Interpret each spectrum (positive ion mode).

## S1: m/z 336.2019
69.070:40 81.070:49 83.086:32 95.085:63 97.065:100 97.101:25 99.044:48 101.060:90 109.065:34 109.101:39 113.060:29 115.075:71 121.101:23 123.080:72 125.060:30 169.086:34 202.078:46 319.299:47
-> C15H30NO7+; most likely C15H26O7 as [M+NH4]+. No structure assigned. Estimated probability 0.85. Retention 769 s.
Fragment ions: 69.070 = C5H9+ | 81.070 = C6H9+ | 83.086 = C6H11+ | 95.085 = C7H11+ | 97.065 = C6H9O+ | 97.101 = C7H13+ | 99.044 = C5H7O2+ | 101.060 = C5H9O2+ | 109.065 = C7H9O+ | 109.101 = C8H13+ | 113.060 = C6H9O2+ | 115.075 = C6H11O2+ | 125.060 = C7H9O2+ | 169.086 = C9H13O3+ (loss of C6H17NO4)

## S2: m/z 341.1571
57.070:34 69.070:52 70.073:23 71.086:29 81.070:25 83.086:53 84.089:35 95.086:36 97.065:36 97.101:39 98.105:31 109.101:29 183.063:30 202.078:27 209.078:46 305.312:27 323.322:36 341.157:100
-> C15H26NaO7+; most likely C15H26O7 as [M+Na]+. No structure assigned. This scan alone may not settle the call. Estimated probability 0.72. Retention 766 s.
Fragment ions: 57.070 = C4H9+ | 69.070 = C5H9+ | 71.086 = C5H11+ | 81.070 = C6H9+ | 83.086 = C6H11+ | 95.086 = C7H11+ | 97.065 = C6H9O+ | 97.101 = C7H13+ | 109.101 = C8H13+ | 183.063 = C7H12NaO4+ (loss of C8H14O3) | 209.078 = C9H14NaO4+ (loss of C6H12O3) | 341.157 = precursor

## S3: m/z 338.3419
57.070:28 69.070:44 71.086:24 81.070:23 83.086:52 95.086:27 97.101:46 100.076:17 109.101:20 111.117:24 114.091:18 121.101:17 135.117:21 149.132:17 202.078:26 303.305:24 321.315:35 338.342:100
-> C22H44NO+; most likely C22H43NO as [M+H]+. No structure assigned. Likely class: Fatty Acyls. Estimated probability 0.95. Retention 782 s.
Fragment ions: 57.070 = C4H9+ | 69.070 = C5H9+ | 71.086 = C5H11+ | 81.070 = C6H9+ | 83.086 = C6H11+ | 95.086 = C7H11+ | 97.101 = C7H13+ | 100.076 = C5H10NO+ | 109.101 = C8H13+ | 111.117 = C8H15+ | 114.091 = C6H12NO+ | 135.117 = C10H15+ | 149.132 = C11H17+ (loss of C11H27NO) | 303.305 = C22H39+ (loss of H2O + NH3) | 321.315 = C22H41O+ (loss of NH3) | 338.342 = precursor

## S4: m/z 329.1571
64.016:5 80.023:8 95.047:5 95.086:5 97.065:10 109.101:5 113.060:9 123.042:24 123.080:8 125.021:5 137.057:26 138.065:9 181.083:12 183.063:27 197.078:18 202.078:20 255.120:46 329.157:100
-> C14H26NaO7+; most likely C14H26O7 as [M+Na]+. No structure assigned. Estimated probability 0.79. Retention 772 s.
Fragment ions: 95.047 = C4H8NaO+ | 95.086 = C7H11+ | 97.065 = C6H9O+ | 109.101 = C8H13+ | 113.060 = C6H9O2+ | 123.042 = C5H8NaO2+ | 125.021 = C4H6NaO3+ | 137.057 = C6H10NaO2+ (loss of C8H16O5) | 181.083 = C8H14NaO3+ (loss of C6H12O4) | 183.063 = C7H12NaO4+ (loss of C7H14O3) | 197.078 = C8H14NaO4+ (loss of C6H12O3) | 255.120 = C11H20NaO5+ (loss of C3H6O2) | 329.157 = precursor

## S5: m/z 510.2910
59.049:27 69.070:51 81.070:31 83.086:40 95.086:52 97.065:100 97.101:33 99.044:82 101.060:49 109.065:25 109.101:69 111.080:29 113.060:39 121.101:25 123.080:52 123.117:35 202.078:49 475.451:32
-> Tentative formulas, best first: C23H44NO11+ (score 0.72, explains 96%). The first would be C23H40O11 as [M+NH4]+. If C23H44NO11+: assigned ions: 113.060 C6H9O2+, 111.080 C7H11O+, 109.101 C8H13+, 109.065 C7H9O+, 101.060 C5H9O2+, 99.044 C5H7O2+, 97.101 C7H13+, 97.065 C6H9O+, 95.086 C7H11+, 83.086 C6H11+, 81.070 C6H9+, 69.070 C5H9+, 59.049 C3H7O+. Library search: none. Retention 772 s.

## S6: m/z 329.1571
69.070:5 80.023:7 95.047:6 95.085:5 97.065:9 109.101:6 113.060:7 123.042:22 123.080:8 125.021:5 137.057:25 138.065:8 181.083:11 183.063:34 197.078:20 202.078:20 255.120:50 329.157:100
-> C14H26NaO7+; most likely C14H26O7 as [M+Na]+. No structure assigned. Estimated probability 0.79. Retention 778 s.
Fragment ions: 69.070 = C5H9+ | 95.047 = C4H8NaO+ | 95.085 = C7H11+ | 97.065 = C6H9O+ | 109.101 = C8H13+ | 113.060 = C6H9O2+ | 123.042 = C5H8NaO2+ | 125.021 = C4H6NaO3+ | 137.057 = C6H10NaO2+ (loss of C8H16O5) | 181.083 = C8H14NaO3+ (loss of C6H12O4) | 183.063 = C7H12NaO4+ (loss of C7H14O3) | 197.078 = C8H14NaO4+ (loss of C6H12O3) | 255.120 = C11H20NaO5+ (loss of C3H6O2) | 329.157 = precursor

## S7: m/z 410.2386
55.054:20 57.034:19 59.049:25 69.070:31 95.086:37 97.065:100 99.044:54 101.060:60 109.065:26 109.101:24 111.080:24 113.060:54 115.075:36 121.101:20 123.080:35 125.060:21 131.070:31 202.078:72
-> C18H36NO9+; most likely C18H32O9 as [M+NH4]+. No structure assigned. Estimated probability 0.90. Retention 779 s.
Fragment ions: 55.054 = C4H7+ | 57.034 = C3H5O+ | 59.049 = C3H7O+ | 69.070 = C5H9+ | 95.086 = C7H11+ | 97.065 = C6H9O+ | 99.044 = C5H7O2+ | 101.060 = C5H9O2+ | 109.065 = C7H9O+ | 109.101 = C8H13+ | 111.080 = C7H11O+ | 113.060 = C6H9O2+ | 115.075 = C6H11O2+ | 125.060 = C7H9O2+ | 131.070 = C6H11O3+

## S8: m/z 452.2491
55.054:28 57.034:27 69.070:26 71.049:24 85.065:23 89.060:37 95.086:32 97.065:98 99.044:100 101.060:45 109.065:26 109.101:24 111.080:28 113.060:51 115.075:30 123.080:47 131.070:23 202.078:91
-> Best ion formula, uncertain: C20H38NO10+. This ion alone may not settle the call. Estimated probability 0.68. Retention 767 s.
Fragment ions: 55.054 = C4H7+ | 57.034 = C3H5O+ | 69.070 = C5H9+ | 71.049 = C4H7O+ | 85.065 = C5H9O+ | 89.060 = C4H9O2+ | 95.086 = C7H11+ | 97.065 = C6H9O+ | 99.044 = C5H7O2+ | 101.060 = C5H9O2+ | 109.065 = C7H9O+ | 109.101 = C8H13+ | 111.080 = C7H11O+ | 113.060 = C6H9O2+ | 115.075 = C6H11O2+ | 131.070 = C6H11O3+

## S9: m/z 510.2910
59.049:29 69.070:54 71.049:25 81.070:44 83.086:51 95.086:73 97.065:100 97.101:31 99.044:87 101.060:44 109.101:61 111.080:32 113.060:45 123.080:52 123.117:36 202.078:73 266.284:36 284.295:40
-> Low-mass fragments fit 113.060 C6H9O2+, 111.080 C7H11O+, 109.101 C8H13+, 101.060 C5H9O2+, 99.044 C5H7O2+, 97.101 C7H13+, 97.065 C6H9O+, 95.086 C7H11+, 83.086 C6H11+, 81.070 C6H9+, 71.049 C4H7O+, 69.070 C5H9+, 59.049 C3H7O+. No confident formula. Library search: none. Retention 783 s.

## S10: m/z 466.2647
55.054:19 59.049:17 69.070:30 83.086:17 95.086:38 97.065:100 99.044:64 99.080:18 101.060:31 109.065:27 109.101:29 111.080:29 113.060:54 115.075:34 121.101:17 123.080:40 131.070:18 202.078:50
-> C21H40NO10+; most likely C21H36O10 as [M+NH4]+. No structure assigned. Estimated probability 0.76. Retention 772 s.
Fragment ions: 55.054 = C4H7+ | 59.049 = C3H7O+ | 69.070 = C5H9+ | 83.086 = C6H11+ | 95.086 = C7H11+ | 97.065 = C6H9O+ | 99.044 = C5H7O2+ | 99.080 = C6H11O+ | 101.060 = C5H9O2+ | 109.065 = C7H9O+ | 109.101 = C8H13+ | 111.080 = C7H11O+ | 113.060 = C6H9O2+ | 115.075 = C6H11O2+ | 131.070 = C6H11O3+

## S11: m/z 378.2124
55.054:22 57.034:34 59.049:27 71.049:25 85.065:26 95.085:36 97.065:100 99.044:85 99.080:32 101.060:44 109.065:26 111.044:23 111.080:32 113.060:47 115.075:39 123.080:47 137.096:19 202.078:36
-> Best ion formula, uncertain: C17H32NO8+. Estimated probability 0.75. Retention 775 s.
Fragment ions: 55.054 = C4H7+ | 57.034 = C3H5O+ | 59.049 = C3H7O+ | 71.049 = C4H7O+ | 85.065 = C5H9O+ | 95.085 = C7H11+ | 97.065 = C6H9O+ | 99.044 = C5H7O2+ | 99.080 = C6H11O+ | 101.060 = C5H9O2+ | 109.065 = C7H9O+ | 111.044 = C6H7O2+ | 111.080 = C7H11O+ | 113.060 = C6H9O2+ | 115.075 = C6H11O2+

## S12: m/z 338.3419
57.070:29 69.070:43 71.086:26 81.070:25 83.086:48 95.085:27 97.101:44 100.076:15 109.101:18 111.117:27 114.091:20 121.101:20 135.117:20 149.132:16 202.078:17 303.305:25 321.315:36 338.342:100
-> C22H44NO+; most likely C22H43NO as [M+H]+. No structure assigned. Likely class: Fatty Acyls. Estimated probability 0.95. Retention 776 s.
Fragment ions: 57.070 = C4H9+ | 69.070 = C5H9+ | 71.086 = C5H11+ | 81.070 = C6H9+ | 83.086 = C6H11+ | 95.085 = C7H11+ | 97.101 = C7H13+ | 100.076 = C5H10NO+ | 109.101 = C8H13+ | 111.117 = C8H15+ | 114.091 = C6H12NO+ | 135.117 = C10H15+ | 149.132 = C11H17+ (loss of C11H27NO) | 303.305 = C22H39+ (loss of H2O + NH3) | 321.315 = C22H41O+ (loss of NH3) | 338.342 = precursor

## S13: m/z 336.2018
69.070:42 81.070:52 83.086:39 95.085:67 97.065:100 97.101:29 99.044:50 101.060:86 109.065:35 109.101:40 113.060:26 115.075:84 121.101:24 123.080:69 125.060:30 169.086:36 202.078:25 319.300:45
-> C15H30NO7+; most likely C15H26O7 as [M+NH4]+. No structure assigned. Estimated probability 0.85. Retention 776 s.
Fragment ions: 69.070 = C5H9+ | 81.070 = C6H9+ | 83.086 = C6H11+ | 95.085 = C7H11+ | 97.065 = C6H9O+ | 97.101 = C7H13+ | 99.044 = C5H7O2+ | 101.060 = C5H9O2+ | 109.065 = C7H9O+ | 109.101 = C8H13+ | 113.060 = C6H9O2+ | 115.075 = C6H11O2+ | 125.060 = C7H9O2+ | 169.086 = C9H13O3+ (loss of C6H17NO4)

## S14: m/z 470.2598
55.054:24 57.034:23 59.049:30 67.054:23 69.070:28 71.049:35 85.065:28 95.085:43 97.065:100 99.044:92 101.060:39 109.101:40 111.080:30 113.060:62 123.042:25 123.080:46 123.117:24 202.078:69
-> C20H40NO11+; most likely C20H36O11 as [M+NH4]+. No structure assigned. Estimated probability 0.87. Retention 781 s.
Fragment ions: 55.054 = C4H7+ | 57.034 = C3H5O+ | 59.049 = C3H7O+ | 67.054 = C5H7+ | 69.070 = C5H9+ | 71.049 = C4H7O+ | 85.065 = C5H9O+ | 95.085 = C7H11+ | 97.065 = C6H9O+ | 99.044 = C5H7O2+ | 101.060 = C5H9O2+ | 109.101 = C8H13+ | 111.080 = C7H11O+ | 113.060 = C6H9O2+

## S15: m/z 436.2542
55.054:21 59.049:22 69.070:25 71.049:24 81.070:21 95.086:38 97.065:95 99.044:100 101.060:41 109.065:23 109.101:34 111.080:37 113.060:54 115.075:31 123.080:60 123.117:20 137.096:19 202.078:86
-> C20H38NO9+; most likely C20H34O9 as [M+NH4]+. No structure assigned. Estimated probability 0.84. Retention 769 s.
Fragment ions: 55.054 = C4H7+ | 59.049 = C3H7O+ | 69.070 = C5H9+ | 71.049 = C4H7O+ | 81.070 = C6H9+ | 95.086 = C7H11+ | 97.065 = C6H9O+ | 99.044 = C5H7O2+ | 101.060 = C5H9O2+ | 109.065 = C7H9O+ | 109.101 = C8H13+ | 111.080 = C7H11O+ | 113.060 = C6H9O2+ | 115.075 = C6H11O2+

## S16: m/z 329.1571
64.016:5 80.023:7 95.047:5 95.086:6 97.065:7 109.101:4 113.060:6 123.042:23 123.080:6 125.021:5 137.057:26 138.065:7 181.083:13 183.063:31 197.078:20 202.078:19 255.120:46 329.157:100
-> C14H26NaO7+; most likely C14H26O7 as [M+Na]+. No structure assigned. Estimated probability 0.80. Retention 765 s.
Fragment ions: 95.047 = C4H8NaO+ | 95.086 = C7H11+ | 97.065 = C6H9O+ | 109.101 = C8H13+ | 113.060 = C6H9O2+ | 123.042 = C5H8NaO2+ | 125.021 = C4H6NaO3+ | 137.057 = C6H10NaO2+ (loss of C8H16O5) | 181.083 = C8H14NaO3+ (loss of C6H12O4) | 183.063 = C7H12NaO4+ (loss of C7H14O3) | 197.078 = C8H14NaO4+ (loss of C6H12O3) | 255.120 = C11H20NaO5+ (loss of C3H6O2) | 329.157 = precursor

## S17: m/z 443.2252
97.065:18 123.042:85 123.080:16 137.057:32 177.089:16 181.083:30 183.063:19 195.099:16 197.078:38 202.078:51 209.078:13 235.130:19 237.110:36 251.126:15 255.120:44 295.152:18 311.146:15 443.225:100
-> C20H36NaO9+; most likely C20H36O9 as [M+Na]+. No structure assigned. Estimated probability 0.73. Retention 765 s.
Fragment ions: 97.065 = C6H9O+ | 123.042 = C5H8NaO2+ | 137.057 = C6H10NaO2+ | 177.089 = C9H14NaO2+ | 181.083 = C8H14NaO3+ | 183.063 = C7H12NaO4+ | 195.099 = C9H16NaO3+ | 197.078 = C8H14NaO4+ | 209.078 = C9H14NaO4+ | 235.130 = C12H20NaO3+ | 237.110 = C11H18NaO4+ | 251.126 = C12H20NaO4+ (loss of C8H16O5) | 255.120 = C11H20NaO5+ (loss of C9H16O4) | 295.152 = C14H24NaO5+ (loss of C6H12O4) | 311.146 = C14H24NaO6+ (loss of C6H12O3) | 443.225 = precursor

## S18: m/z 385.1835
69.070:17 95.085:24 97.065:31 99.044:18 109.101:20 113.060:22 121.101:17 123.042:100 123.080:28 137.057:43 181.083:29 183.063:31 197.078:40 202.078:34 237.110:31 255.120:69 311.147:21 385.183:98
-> Best ion formula, uncertain: C17H30NaO8+. Estimated probability 0.62. Retention 773 s.
Fragment ions: 69.070 = C5H9+ | 95.085 = C7H11+ | 97.065 = C6H9O+ | 99.044 = C5H7O2+ | 109.101 = C8H13+ | 113.060 = C6H9O2+ | 123.042 = C5H8NaO2+ | 137.057 = C6H10NaO2+ | 181.083 = C8H14NaO3+ | 183.063 = C7H12NaO4+ | 197.078 = C8H14NaO4+ (loss of C9H16O4) | 237.110 = C11H18NaO4+ (loss of C6H12O4) | 255.120 = C11H20NaO5+ (loss of C6H10O3) | 311.147 = C14H24NaO6+ (loss of C3H6O2) | 385.183 = precursor

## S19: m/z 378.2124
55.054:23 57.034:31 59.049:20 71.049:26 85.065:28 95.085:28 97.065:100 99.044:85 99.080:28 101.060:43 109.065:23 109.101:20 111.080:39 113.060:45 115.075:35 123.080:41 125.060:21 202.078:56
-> C17H32NO8+; most likely C17H28O8 as [M+NH4]+. No structure assigned. Estimated probability 0.86. Retention 781 s.
Chance of each structure for C17H28O8 [M+NH4]+: C(OCC(COCC1CO1)(COCC1CO1)COCC1CO1)C1CO1 (13%) | something else (87%)
Fragment ions: 55.054 = C4H7+ | 57.034 = C3H5O+ | 59.049 = C3H7O+ | 71.049 = C4H7O+ | 85.065 = C5H9O+ | 95.085 = C7H11+ | 97.065 = C6H9O+ | 99.044 = C5H7O2+ | 99.080 = C6H11O+ | 101.060 = C5H9O2+ | 109.065 = C7H9O+ | 109.101 = C8H13+ | 111.080 = C7H11O+ | 113.060 = C6H9O2+ | 115.075 = C6H11O2+ | 125.060 = C7H9O2+

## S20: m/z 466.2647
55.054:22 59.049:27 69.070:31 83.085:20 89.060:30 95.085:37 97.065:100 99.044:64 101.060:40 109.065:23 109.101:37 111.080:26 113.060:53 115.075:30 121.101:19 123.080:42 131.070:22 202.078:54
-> C21H40NO10+; most likely C21H36O10 as [M+NH4]+. No structure assigned. Estimated probability 0.88. Retention 779 s.
Fragment ions: 55.054 = C4H7+ | 59.049 = C3H7O+ | 69.070 = C5H9+ | 83.085 = C6H11+ | 89.060 = C4H9O2+ | 95.085 = C7H11+ | 97.065 = C6H9O+ | 99.044 = C5H7O2+ | 101.060 = C5H9O2+ | 109.065 = C7H9O+ | 109.101 = C8H13+ | 111.080 = C7H11O+ | 113.060 = C6H9O2+ | 115.075 = C6H11O2+ | 131.070 = C6H11O3+

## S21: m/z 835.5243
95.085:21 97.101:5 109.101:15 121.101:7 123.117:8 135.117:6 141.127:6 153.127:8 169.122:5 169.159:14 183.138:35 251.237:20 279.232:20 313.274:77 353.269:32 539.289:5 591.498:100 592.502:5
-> Best ion formula, uncertain: C41H80NaO13S+. This ion alone may not settle the call. Estimated probability 0.56. Retention 782 s.
Fragment ions: 95.085 = C7H11+ | 97.101 = C7H13+ | 109.101 = C8H13+ | 135.117 = C10H15+ | 141.127 = C9H17O+ | 153.127 = C10H17O+ | 169.122 = C10H17O2+ | 169.159 = C11H21O+ | 183.138 = C11H19O2+ | 251.237 = C17H31O+ | 279.232 = C18H31O2+ | 313.274 = C19H37O3+ | 353.269 = C21H37O4+ | 539.289 = C25H47O10S+

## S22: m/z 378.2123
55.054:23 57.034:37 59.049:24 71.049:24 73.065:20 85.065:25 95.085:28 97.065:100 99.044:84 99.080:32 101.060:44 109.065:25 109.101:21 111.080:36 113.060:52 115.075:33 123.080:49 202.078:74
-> C17H32NO8+; most likely C17H28O8 as [M+NH4]+. No structure assigned. Estimated probability 0.86. Retention 768 s.
Chance of each structure for C17H28O8 [M+NH4]+: C(OCC(COCC1CO1)(COCC1CO1)COCC1CO1)C1CO1 (13%) | something else (87%)
Fragment ions: 55.054 = C4H7+ | 57.034 = C3H5O+ | 59.049 = C3H7O+ | 71.049 = C4H7O+ | 73.065 = C4H9O+ | 85.065 = C5H9O+ | 95.085 = C7H11+ | 97.065 = C6H9O+ | 99.044 = C5H7O2+ | 99.080 = C6H11O+ | 101.060 = C5H9O2+ | 109.065 = C7H9O+ | 109.101 = C8H13+ | 111.080 = C7H11O+ | 113.060 = C6H9O2+ | 115.075 = C6H11O2+

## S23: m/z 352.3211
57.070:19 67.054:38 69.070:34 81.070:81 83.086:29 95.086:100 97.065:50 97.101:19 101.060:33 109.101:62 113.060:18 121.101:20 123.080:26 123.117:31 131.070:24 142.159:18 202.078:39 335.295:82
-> C22H42NO2+; most likely C22H38O2 as [M+NH4]+. No structure assigned. Likely class: Fatty Acyls. Estimated probability 0.88. Retention 768 s.
Fragment ions: 57.070 = C4H9+ | 67.054 = C5H7+ | 69.070 = C5H9+ | 81.070 = C6H9+ | 83.086 = C6H11+ | 95.086 = C7H11+ | 97.065 = C6H9O+ | 97.101 = C7H13+ | 101.060 = C5H9O2+ | 109.101 = C8H13+ | 113.060 = C6H9O2+ | 335.295 = C22H39O2+ (loss of NH3)

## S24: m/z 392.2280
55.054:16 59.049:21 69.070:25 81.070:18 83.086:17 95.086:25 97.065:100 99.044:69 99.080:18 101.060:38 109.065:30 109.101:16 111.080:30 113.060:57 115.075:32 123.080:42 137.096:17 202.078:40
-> Best ion formula, uncertain: C18H34NO8+. Estimated probability 0.64. Retention 763 s.
Fragment ions: 55.054 = C4H7+ | 59.049 = C3H7O+ | 69.070 = C5H9+ | 81.070 = C6H9+ | 83.086 = C6H11+ | 95.086 = C7H11+ | 97.065 = C6H9O+ | 99.044 = C5H7O2+ | 99.080 = C6H11O+ | 101.060 = C5H9O2+ | 109.065 = C7H9O+ | 109.101 = C8H13+ | 111.080 = C7H11O+ | 113.060 = C6H9O2+ | 115.075 = C6H11O2+

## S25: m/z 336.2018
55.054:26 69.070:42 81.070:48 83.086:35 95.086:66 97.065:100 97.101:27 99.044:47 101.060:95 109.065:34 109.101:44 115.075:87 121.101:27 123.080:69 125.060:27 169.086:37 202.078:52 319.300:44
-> C15H30NO7+; most likely C15H26O7 as [M+NH4]+. No structure assigned. Estimated probability 0.85. Retention 783 s.
Fragment ions: 55.054 = C4H7+ | 69.070 = C5H9+ | 81.070 = C6H9+ | 83.086 = C6H11+ | 95.086 = C7H11+ | 97.065 = C6H9O+ | 97.101 = C7H13+ | 99.044 = C5H7O2+ | 101.060 = C5H9O2+ | 109.065 = C7H9O+ | 109.101 = C8H13+ | 115.075 = C6H11O2+ | 125.060 = C7H9O2+ | 169.086 = C9H13O3+ (loss of C6H17NO4)

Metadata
Source given for the study: environmental samples
Extract: PPL solid-phase extraction
Material: algae extract
Method: laboratory 19
Project: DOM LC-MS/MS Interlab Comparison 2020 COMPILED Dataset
